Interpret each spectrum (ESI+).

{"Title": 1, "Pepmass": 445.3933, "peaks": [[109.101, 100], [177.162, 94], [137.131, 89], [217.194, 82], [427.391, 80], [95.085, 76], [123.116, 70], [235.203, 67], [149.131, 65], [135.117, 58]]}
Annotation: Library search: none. Formula candidates: C26H53O5+ (score 0.32, explains 89%). RT 883 s.

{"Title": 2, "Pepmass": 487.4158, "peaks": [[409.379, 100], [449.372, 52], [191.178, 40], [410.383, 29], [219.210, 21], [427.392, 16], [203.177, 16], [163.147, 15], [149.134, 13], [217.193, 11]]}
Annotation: C32H55O3+; most likely C32H54O3 as [M+H]+. No structure assigned. RT 1012 s.
Peak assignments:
  149.134 = C11H17+
  163.147 = C12H19+
  191.178 = C14H23+
  203.177 = C15H23+
  217.193 = C16H25+
  219.210 = C16H27+
  409.379 = C30H49+ (C2H6O3 lost)
  427.392 = C30H51O+ (C2H4O2 lost)

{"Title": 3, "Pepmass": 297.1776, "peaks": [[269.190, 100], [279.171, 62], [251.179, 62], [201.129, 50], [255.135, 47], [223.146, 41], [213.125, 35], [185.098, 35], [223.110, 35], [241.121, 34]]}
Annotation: Probably not a sample metabolite as such: calcium adduct ion, CaC18H27N+. RT 618 s.

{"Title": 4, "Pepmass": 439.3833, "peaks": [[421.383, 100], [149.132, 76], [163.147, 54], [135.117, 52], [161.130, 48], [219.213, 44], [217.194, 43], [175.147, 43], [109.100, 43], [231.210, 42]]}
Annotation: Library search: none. Formula: undetermined. RT 863 s.

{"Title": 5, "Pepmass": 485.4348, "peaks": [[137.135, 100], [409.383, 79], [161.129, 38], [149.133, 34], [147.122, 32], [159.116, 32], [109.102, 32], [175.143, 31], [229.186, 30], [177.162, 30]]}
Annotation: Ion formula C33H57O2+; adduct and structure open. This scan alone may not settle the call. Some main peaks are unassigned, so the spectrum may be mixed. RT 943 s.

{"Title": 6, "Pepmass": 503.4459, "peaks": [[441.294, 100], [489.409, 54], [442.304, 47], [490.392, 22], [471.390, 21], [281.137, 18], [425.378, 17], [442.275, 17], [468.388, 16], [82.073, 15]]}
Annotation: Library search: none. Formula: undetermined. RT 882 s.

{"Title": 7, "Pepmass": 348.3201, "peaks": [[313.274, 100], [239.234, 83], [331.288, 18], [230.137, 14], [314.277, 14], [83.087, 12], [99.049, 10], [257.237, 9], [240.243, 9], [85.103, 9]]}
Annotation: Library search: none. Formula: undetermined. Fragments with one fitting formula: 85.103 C6H13+, 83.087 C6H11+. RT 1015 s.

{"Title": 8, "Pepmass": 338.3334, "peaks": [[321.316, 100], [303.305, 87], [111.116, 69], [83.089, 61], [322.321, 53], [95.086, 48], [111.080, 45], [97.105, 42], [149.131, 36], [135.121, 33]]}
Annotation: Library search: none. Formula: undetermined. Fragments with one fitting formula: 111.116 C8H15+, 95.086 C7H11+. RT 785 s.

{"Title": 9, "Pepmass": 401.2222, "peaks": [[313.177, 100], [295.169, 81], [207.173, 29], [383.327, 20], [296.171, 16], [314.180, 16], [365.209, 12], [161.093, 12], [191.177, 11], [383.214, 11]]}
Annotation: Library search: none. Formula candidates: C23H30FN2O3+ (score 0.10, explains 90%). Mass differences fit H2O to 383.214. RT 601 s.

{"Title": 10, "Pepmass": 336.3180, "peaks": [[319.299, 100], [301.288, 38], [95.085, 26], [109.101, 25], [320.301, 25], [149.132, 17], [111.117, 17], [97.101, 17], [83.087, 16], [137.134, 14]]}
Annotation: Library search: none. Formula: undetermined. Fragments with one fitting formula: 111.117 C8H15+, 97.101 C7H13+. RT 674 s.

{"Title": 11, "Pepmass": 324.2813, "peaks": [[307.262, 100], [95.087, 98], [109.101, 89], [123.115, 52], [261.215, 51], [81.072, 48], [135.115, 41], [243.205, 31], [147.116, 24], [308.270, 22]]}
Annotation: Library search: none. Formula: undetermined. Fragments with one fitting formula: 95.087 C7H11+. RT 724 s.

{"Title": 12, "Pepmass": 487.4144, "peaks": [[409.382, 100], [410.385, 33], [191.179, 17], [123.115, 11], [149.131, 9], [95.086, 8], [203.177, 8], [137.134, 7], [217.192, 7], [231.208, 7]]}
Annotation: C32H55O3+; most likely C32H54O3 as [M+H]+. No structure assigned. RT 979 s.
Peak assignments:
  95.086 = C7H11+
  123.115 = C9H15+
  149.131 = C11H17+
  191.179 = C14H23+
  203.177 = C15H23+
  217.192 = C16H25+
  231.208 = C17H27+
  409.382 = C30H49+ (C2H6O3 lost)

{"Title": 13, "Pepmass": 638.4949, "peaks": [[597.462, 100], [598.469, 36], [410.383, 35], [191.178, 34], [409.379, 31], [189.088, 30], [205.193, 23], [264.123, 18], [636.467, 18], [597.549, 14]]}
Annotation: Tentative composition C37H68NO7+. This scan alone may not settle the call. RT 919 s.
Peak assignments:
  191.178 = C14H23+
  205.193 = C15H25+
  264.123 = C14H18NO4+
  598.469 = C34H64NO7+ (C3H4 lost)

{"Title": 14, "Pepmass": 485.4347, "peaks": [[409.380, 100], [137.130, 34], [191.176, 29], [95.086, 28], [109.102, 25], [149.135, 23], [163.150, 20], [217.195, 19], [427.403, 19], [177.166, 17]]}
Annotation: C33H57O2+; most likely C33H56O2 as [M+H]+. No structure assigned. RT 976 s.
Peak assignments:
  95.086 = C7H11+
  109.102 = C8H13+
  217.195 = C16H25+
  409.380 = C30H49+ (C3H8O2 lost)

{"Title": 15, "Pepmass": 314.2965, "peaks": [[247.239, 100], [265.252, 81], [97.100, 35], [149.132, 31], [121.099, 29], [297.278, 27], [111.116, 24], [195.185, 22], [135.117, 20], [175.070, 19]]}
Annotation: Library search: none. Formula: undetermined. Fragments with one fitting formula: 111.116 C8H15+, 97.100 C7H13+. RT 839 s.

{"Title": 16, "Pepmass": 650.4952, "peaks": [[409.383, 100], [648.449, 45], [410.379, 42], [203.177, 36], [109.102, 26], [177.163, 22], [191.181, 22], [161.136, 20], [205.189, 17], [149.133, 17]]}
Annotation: Tentative composition C38H68NO7+. This scan alone may not settle the call. RT 940 s.
Chance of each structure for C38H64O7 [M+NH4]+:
  CCCCCCCCCCCCCCCCOc1ccc(CCCCOC2OC(CC)C(C)C(OC(C)=O)C2OC(C)=O)cc1 (11%)
  not listed (89%)
Peak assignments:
  109.102 = C8H13+
  149.133 = C11H17+
  177.163 = C13H21+
  191.181 = C14H23+
  203.177 = C15H23+
  409.383 = C30H49+
  410.379 = C29H48N+

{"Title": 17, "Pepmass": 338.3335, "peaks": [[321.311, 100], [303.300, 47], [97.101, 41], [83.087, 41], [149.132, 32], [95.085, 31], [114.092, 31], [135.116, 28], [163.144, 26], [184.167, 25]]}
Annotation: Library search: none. Formula: undetermined. Fragments with one fitting formula: 97.101 C7H13+, 83.087 C6H11+. RT 763 s.

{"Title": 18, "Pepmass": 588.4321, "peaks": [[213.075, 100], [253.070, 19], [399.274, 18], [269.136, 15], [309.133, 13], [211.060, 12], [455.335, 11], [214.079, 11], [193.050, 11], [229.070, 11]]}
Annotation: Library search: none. Formula candidates: C32H63NO6P+ (score 0.09, explains 93%). RT 878 s.

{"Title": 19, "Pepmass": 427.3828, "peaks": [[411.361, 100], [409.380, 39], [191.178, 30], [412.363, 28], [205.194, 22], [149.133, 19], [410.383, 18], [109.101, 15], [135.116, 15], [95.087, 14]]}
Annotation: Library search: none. Formula: undetermined. Fragments with one fitting formula: 149.133 C11H17+, 95.087 C7H11+. RT 1002 s.

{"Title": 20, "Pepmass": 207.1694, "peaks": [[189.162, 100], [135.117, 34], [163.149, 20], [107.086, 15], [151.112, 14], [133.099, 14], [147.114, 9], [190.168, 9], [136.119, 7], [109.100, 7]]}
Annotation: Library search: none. Formula: undetermined. RT 1018 s.

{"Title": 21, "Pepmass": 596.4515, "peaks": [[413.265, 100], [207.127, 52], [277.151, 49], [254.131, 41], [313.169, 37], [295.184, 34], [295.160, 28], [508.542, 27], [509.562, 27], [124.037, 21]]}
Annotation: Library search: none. Formula: undetermined. RT 794 s.

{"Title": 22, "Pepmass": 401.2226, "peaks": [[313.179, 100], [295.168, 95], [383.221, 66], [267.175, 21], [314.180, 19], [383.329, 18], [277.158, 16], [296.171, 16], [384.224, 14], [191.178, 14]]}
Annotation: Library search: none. Formula: undetermined. RT 579 s.

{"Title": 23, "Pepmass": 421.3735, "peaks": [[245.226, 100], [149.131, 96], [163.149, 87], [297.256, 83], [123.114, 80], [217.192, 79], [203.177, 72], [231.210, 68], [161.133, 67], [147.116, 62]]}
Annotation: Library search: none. Formula: undetermined. Fragments with one fitting formula: 163.149 C12H19+. RT 865 s.

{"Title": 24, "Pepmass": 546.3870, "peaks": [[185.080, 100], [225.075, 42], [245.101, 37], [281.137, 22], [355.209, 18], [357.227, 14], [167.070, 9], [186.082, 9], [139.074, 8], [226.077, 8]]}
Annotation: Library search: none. Formula candidates: C29H57NO6P+ (score 0.15, explains 100%). RT 738 s.

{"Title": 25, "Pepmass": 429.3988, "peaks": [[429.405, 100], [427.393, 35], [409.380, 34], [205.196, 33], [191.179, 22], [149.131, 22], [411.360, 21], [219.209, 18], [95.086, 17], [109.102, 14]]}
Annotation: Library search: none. Formula: undetermined. Fragments with one fitting formula: 109.102 C8H13+, 95.086 C7H11+. RT 1003 s.

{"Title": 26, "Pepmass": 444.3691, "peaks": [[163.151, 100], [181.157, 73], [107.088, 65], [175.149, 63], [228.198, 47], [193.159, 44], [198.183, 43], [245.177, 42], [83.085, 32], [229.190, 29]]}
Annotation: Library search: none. Formula: undetermined. Fragments with one fitting formula: 83.085 C6H11+. RT 614 s.

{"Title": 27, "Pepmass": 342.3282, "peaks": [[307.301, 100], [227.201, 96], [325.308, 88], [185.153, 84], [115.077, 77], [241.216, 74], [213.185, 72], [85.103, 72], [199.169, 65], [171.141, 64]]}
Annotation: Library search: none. Formula: undetermined. RT 783 s.

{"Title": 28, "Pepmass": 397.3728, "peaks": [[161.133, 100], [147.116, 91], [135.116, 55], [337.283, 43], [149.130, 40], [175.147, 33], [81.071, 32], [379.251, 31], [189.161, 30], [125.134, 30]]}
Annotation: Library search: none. Formula: undetermined. Fragments with one fitting formula: 81.071 C6H9+. RT 742 s.

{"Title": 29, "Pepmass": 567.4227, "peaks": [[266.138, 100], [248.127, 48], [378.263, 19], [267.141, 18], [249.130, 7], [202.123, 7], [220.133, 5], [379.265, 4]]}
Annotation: Tentative composition C40H55O2+. This scan alone may not settle the call. Some main peaks are unassigned, so the spectrum may be mixed. RT 824 s.

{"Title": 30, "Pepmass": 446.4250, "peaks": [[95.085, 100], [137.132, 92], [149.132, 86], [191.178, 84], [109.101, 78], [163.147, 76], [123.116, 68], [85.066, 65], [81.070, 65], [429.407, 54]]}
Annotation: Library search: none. Formula candidates: C26H56NO4+ (score 0.08, explains 87%). RT 994 s.

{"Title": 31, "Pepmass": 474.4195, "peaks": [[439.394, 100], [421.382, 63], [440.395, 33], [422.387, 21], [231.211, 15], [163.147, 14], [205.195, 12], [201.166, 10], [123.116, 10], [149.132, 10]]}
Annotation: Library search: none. Formula: undetermined. RT 871 s.

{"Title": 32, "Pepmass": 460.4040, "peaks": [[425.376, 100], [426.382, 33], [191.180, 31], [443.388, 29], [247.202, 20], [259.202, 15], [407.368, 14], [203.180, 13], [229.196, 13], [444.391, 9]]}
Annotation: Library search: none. Formula: undetermined. RT 755 s.

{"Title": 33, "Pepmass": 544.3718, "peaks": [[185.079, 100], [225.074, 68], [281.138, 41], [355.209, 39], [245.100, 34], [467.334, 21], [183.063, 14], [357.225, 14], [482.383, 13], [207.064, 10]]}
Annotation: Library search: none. Formula candidates: C29H55NO6P+ (score 0.12, explains 100%). RT 736 s.

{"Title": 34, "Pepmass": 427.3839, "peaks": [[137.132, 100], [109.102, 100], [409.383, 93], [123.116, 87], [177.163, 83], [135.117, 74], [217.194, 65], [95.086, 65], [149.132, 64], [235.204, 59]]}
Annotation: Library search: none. Formula: undetermined. Fragments with one fitting formula: 109.102 C8H13+, 95.086 C7H11+. RT 882 s.

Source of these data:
Source given for the study: eudicotyledons
Mass spectrometer: Maxis II q-TOF
Preparation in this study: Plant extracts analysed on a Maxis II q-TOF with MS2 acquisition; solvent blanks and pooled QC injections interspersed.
Material: stem
Project: Various plant parts
Keywords: Euphorbia, LC-MS
Accession: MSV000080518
